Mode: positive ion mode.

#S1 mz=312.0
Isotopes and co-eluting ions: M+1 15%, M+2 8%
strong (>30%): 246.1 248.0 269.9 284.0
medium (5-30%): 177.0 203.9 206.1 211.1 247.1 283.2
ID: Likely inorganic or metal-containing ion. This scan alone may not settle the call. (p = 0.78). Observed at 55.2 min. Energy setting: 35.

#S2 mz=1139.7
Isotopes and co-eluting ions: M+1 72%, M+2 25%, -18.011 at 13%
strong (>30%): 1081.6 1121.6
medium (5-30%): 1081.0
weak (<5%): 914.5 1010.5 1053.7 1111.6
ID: Tentatively Aureobasidin A, CCC(C)C1NC(=O)C2CCCN2C(=O)C(Cc2ccccc2)N(C)C(=O)C(Cc2ccccc2)NC(=O)C(C(C)C)N(C)C(=O)C(C(C)CC)OC(=O)C(C(C)(C)O)N(C)C(=O)C(CC(C)C)NC(=O)C(C(C)C)N(C)C1=O or a related isomer (C60H92N8O11, [M+K]+). This ion alone may not settle the call. (p = 0.51). Observed at 54.8 min. Energy setting: 35.

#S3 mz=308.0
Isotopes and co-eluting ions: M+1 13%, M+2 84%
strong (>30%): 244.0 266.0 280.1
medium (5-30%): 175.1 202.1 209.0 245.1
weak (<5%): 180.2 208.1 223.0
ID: Likely inorganic or metal-containing ion. This scan alone may not settle the call. (p = 0.78). Observed at 55.2 min. Energy setting: 35.

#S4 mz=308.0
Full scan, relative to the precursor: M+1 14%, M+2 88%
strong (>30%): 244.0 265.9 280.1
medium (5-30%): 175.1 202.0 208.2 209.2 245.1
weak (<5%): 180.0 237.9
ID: Likely inorganic or metal-containing ion. This scan alone may not settle the call. (p = 0.78). Observed at 55.2 min. Energy setting: 35.

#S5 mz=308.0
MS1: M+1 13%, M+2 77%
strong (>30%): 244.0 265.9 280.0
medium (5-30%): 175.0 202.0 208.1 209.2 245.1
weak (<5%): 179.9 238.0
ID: Likely inorganic or metal-containing ion. This scan alone may not settle the call. (p = 0.78). Observed at 55.1 min. Energy setting: 35.

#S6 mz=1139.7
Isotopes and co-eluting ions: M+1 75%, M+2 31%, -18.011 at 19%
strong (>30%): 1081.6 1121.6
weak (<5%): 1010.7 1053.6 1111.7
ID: Tentatively Aureobasidin A, CCC(C)C1NC(=O)C2CCCN2C(=O)C(Cc2ccccc2)N(C)C(=O)C(Cc2ccccc2)NC(=O)C(C(C)C)N(C)C(=O)C(C(C)CC)OC(=O)C(C(C)(C)O)N(C)C(=O)C(CC(C)C)NC(=O)C(C(C)C)N(C)C1=O or a related isomer (C60H92N8O11, [M+K]+). Class: Peptidomimetics. This ion alone may not settle the call. (p = 0.51). Observed at 51.5 min. Energy setting: 35.

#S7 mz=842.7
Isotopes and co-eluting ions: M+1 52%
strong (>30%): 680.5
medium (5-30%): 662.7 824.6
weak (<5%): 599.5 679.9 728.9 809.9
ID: Best ion formula, uncertain: C48H92NO10+. The call may need more than this one scan. (p = 0.67). Observed at 52.0 min. Energy setting: 35.

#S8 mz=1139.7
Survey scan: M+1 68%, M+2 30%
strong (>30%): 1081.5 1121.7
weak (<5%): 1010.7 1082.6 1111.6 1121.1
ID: Best ion formula, uncertain: C60H92KN8O11+. This ion alone may not settle the call. Observed at 54.9 min. Energy setting: 35.

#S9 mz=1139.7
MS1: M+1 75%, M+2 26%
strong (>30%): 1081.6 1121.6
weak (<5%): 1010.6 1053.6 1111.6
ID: Tentatively Aureobasidin A, CCC(C)C1NC(=O)C2CCCN2C(=O)C(Cc2ccccc2)N(C)C(=O)C(Cc2ccccc2)NC(=O)C(C(C)C)N(C)C(=O)C(C(C)CC)OC(=O)C(C(C)(C)O)N(C)C(=O)C(CC(C)C)NC(=O)C(C(C)C)N(C)C1=O or a related isomer (C60H92N8O11, [M+K]+). This ion alone may not settle the call. (p = 0.51). Observed at 54.9 min. Energy setting: 35.

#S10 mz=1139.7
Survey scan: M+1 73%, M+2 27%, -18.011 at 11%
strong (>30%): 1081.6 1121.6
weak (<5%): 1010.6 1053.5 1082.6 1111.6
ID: Best ion formula, uncertain: C60H92KN8O11+. This ion alone may not settle the call. Observed at 51.4 min. Energy setting: 35.

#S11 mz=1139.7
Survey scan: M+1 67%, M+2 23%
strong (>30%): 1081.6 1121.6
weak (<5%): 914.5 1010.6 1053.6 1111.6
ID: Tentatively Aureobasidin A, CCC(C)C1NC(=O)C2CCCN2C(=O)C(Cc2ccccc2)N(C)C(=O)C(Cc2ccccc2)NC(=O)C(C(C)C)N(C)C(=O)C(C(C)CC)OC(=O)C(C(C)(C)O)N(C)C(=O)C(CC(C)C)NC(=O)C(C(C)C)N(C)C1=O or a related isomer (C60H92N8O11, [M+K]+). Class: Peptidomimetics. This ion alone may not settle the call. (p = 0.51). Observed at 51.4 min. Energy setting: 35.

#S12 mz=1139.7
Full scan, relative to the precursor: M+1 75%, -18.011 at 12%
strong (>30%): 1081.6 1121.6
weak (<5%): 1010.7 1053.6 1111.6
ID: Tentatively Aureobasidin A, CCC(C)C1NC(=O)C2CCCN2C(=O)C(Cc2ccccc2)N(C)C(=O)C(Cc2ccccc2)NC(=O)C(C(C)C)N(C)C(=O)C(C(C)CC)OC(=O)C(C(C)(C)O)N(C)C(=O)C(CC(C)C)NC(=O)C(C(C)C)N(C)C1=O or a related isomer (C60H92N8O11, [M+K]+). Class: Peptidomimetics. This ion alone may not settle the call. (p = 0.51). Observed at 51.3 min. Energy setting: 35.

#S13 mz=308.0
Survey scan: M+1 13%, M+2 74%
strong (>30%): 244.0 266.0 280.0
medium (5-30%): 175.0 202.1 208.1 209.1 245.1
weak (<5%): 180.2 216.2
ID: Likely inorganic or metal-containing ion. This scan alone may not settle the call. (p = 0.78). Observed at 55.2 min. Energy setting: 35.

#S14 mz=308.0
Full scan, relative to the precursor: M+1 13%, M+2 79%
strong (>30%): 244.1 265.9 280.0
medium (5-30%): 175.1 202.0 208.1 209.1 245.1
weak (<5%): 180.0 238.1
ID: Likely inorganic or metal-containing ion. This scan alone may not settle the call. (p = 0.78). Observed at 55.1 min. Energy setting: 35.

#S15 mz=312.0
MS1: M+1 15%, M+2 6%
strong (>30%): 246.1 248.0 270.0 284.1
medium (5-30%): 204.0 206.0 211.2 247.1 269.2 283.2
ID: Likely metal adduct ion. This scan alone may not settle the call. (p = 0.69). Observed at 55.3 min. Energy setting: 35.

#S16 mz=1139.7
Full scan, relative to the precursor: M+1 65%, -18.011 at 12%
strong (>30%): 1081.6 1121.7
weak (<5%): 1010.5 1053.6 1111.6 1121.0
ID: Tentatively Aureobasidin A, CCC(C)C1NC(=O)C2CCCN2C(=O)C(Cc2ccccc2)N(C)C(=O)C(Cc2ccccc2)NC(=O)C(C(C)C)N(C)C(=O)C(C(C)CC)OC(=O)C(C(C)(C)O)N(C)C(=O)C(CC(C)C)NC(=O)C(C(C)C)N(C)C1=O or a related isomer (C60H92N8O11, [M+K]+). Class: Peptidomimetics. This ion alone may not settle the call. (p = 0.52). Observed at 51.5 min. Energy setting: 35.

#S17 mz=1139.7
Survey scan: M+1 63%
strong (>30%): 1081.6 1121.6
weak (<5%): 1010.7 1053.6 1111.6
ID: Tentatively Aureobasidin A, CCC(C)C1NC(=O)C2CCCN2C(=O)C(Cc2ccccc2)N(C)C(=O)C(Cc2ccccc2)NC(=O)C(C(C)C)N(C)C(=O)C(C(C)CC)OC(=O)C(C(C)(C)O)N(C)C(=O)C(CC(C)C)NC(=O)C(C(C)C)N(C)C1=O or a related isomer (C60H92N8O11, [M+K]+). This ion alone may not settle the call. (p = 0.51). Observed at 55.0 min. Energy setting: 35.

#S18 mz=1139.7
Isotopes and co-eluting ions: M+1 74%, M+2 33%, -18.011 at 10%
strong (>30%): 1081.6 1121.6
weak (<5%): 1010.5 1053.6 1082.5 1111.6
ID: Best ion formula, uncertain: C60H92KN8O11+. This ion alone may not settle the call. Observed at 51.5 min. Energy setting: 35.

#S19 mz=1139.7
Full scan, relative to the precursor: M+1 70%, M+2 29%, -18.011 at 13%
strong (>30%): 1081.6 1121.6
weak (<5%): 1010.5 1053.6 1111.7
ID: Tentatively Aureobasidin A, CCC(C)C1NC(=O)C2CCCN2C(=O)C(Cc2ccccc2)N(C)C(=O)C(Cc2ccccc2)NC(=O)C(C(C)C)N(C)C(=O)C(C(C)CC)OC(=O)C(C(C)(C)O)N(C)C(=O)C(CC(C)C)NC(=O)C(C(C)C)N(C)C1=O or a related isomer (C60H92N8O11, [M+K]+). This ion alone may not settle the call. (p = 0.52). Observed at 54.7 min. Energy setting: 35.

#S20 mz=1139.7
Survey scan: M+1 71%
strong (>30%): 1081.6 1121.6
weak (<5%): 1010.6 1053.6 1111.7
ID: Tentatively Aureobasidin A, CCC(C)C1NC(=O)C2CCCN2C(=O)C(Cc2ccccc2)N(C)C(=O)C(Cc2ccccc2)NC(=O)C(C(C)C)N(C)C(=O)C(C(C)CC)OC(=O)C(C(C)(C)O)N(C)C(=O)C(CC(C)C)NC(=O)C(C(C)C)N(C)C1=O or a related isomer (C60H92N8O11, [M+K]+). This ion alone may not settle the call. (p = 0.52). Observed at 54.9 min. Energy setting: 35.

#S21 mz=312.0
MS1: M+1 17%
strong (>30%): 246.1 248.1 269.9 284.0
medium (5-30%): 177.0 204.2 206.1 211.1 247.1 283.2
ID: Likely metal adduct ion. This scan alone may not settle the call. (p = 0.69). Observed at 55.2 min. Energy setting: 35.

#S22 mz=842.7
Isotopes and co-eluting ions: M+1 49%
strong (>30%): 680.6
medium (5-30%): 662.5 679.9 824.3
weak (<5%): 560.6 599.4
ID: Best ion formula, uncertain: C48H92NO10+. The call may need more than this one scan. (p = 0.53). Observed at 52.4 min. Energy setting: 35.

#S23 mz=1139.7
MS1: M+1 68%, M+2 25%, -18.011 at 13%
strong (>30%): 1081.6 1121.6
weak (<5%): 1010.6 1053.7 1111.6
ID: Best ion formula, uncertain: C60H92KN8O11+. This ion alone may not settle the call. Observed at 54.7 min. Energy setting: 35.

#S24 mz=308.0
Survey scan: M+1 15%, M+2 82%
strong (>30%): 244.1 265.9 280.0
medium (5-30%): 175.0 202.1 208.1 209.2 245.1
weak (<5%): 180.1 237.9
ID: Likely inorganic or metal-containing ion. This scan alone may not settle the call. (p = 0.78). Observed at 55.3 min. Energy setting: 35.

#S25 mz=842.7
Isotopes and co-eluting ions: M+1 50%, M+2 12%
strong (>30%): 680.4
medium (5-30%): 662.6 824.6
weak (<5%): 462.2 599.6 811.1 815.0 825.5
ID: Best ion formula, uncertain: C48H92NO10+. The call may need more than this one scan. Observed at 51.7 min. Energy setting: 35.

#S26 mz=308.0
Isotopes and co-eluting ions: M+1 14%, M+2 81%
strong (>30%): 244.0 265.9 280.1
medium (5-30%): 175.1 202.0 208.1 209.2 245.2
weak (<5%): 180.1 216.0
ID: Likely inorganic or metal-containing ion. This scan alone may not settle the call. (p = 0.78). Observed at 55.2 min. Energy setting: 35.

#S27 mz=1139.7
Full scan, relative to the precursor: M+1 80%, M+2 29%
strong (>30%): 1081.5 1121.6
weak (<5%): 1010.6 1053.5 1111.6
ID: Best ion formula, uncertain: C60H92KN8O11+. This ion alone may not settle the call. Observed at 54.9 min. Energy setting: 35.

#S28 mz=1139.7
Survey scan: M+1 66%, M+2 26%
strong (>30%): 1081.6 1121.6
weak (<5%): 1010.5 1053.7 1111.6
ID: Tentatively Aureobasidin A, CCC(C)C1NC(=O)C2CCCN2C(=O)C(Cc2ccccc2)N(C)C(=O)C(Cc2ccccc2)NC(=O)C(C(C)C)N(C)C(=O)C(C(C)CC)OC(=O)C(C(C)(C)O)N(C)C(=O)C(CC(C)C)NC(=O)C(C(C)C)N(C)C1=O or a related isomer (C60H92N8O11, [M+K]+). This ion alone may not settle the call. (p = 0.51). Observed at 54.8 min. Energy setting: 35.

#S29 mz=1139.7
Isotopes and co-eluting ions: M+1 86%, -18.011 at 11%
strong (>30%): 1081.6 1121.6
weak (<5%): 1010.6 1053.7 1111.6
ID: Best ion formula, uncertain: C60H92KN8O11+. This ion alone may not settle the call. Observed at 51.3 min. Energy setting: 35.

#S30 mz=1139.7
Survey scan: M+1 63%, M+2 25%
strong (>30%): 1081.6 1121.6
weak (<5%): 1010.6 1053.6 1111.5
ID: Tentatively Aureobasidin A, CCC(C)C1NC(=O)C2CCCN2C(=O)C(Cc2ccccc2)N(C)C(=O)C(Cc2ccccc2)NC(=O)C(C(C)C)N(C)C(=O)C(C(C)CC)OC(=O)C(C(C)(C)O)N(C)C(=O)C(CC(C)C)NC(=O)C(C(C)C)N(C)C1=O or a related isomer (C60H92N8O11, [M+K]+). This ion alone may not settle the call. (p = 0.52). Observed at 54.8 min. Energy setting: 35.

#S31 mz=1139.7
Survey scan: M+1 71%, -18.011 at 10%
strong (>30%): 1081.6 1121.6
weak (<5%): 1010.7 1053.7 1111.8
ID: Tentatively Aureobasidin A, CCC(C)C1NC(=O)C2CCCN2C(=O)C(Cc2ccccc2)N(C)C(=O)C(Cc2ccccc2)NC(=O)C(C(C)C)N(C)C(=O)C(C(C)CC)OC(=O)C(C(C)(C)O)N(C)C(=O)C(CC(C)C)NC(=O)C(C(C)C)N(C)C1=O or a related isomer (C60H92N8O11, [M+K]+). Class: Peptidomimetics. This ion alone may not settle the call. (p = 0.51). Observed at 51.4 min. Energy setting: 35.

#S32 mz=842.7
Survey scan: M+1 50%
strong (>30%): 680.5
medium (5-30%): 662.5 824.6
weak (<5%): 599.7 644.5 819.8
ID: Best ion formula, uncertain: C48H92NO10+. The call may need more than this one scan. Observed at 52.0 min. Energy setting: 35.

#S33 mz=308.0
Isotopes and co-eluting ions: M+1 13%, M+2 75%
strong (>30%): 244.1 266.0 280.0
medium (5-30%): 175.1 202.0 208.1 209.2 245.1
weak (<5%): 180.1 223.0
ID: Likely inorganic or metal-containing ion. This scan alone may not settle the call. (p = 0.78). Observed at 55.1 min. Energy setting: 35.

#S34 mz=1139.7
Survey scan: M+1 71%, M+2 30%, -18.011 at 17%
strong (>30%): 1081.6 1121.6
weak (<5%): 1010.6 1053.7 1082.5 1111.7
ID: Tentatively Aureobasidin A, CCC(C)C1NC(=O)C2CCCN2C(=O)C(Cc2ccccc2)N(C)C(=O)C(Cc2ccccc2)NC(=O)C(C(C)C)N(C)C(=O)C(C(C)CC)OC(=O)C(C(C)(C)O)N(C)C(=O)C(CC(C)C)NC(=O)C(C(C)C)N(C)C1=O or a related isomer (C60H92N8O11, [M+K]+). This ion alone may not settle the call. (p = 0.51). Observed at 54.7 min. Energy setting: 35.

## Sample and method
Source given for the study: Brassica oleracea var. capitata
Mass spectrometer: LTQ-FT (Thermo Fisher Scientific)
Run details: organism: Brassica oleracea var. capitata; tissue: leaf; cultivar: Satsukiou
Title: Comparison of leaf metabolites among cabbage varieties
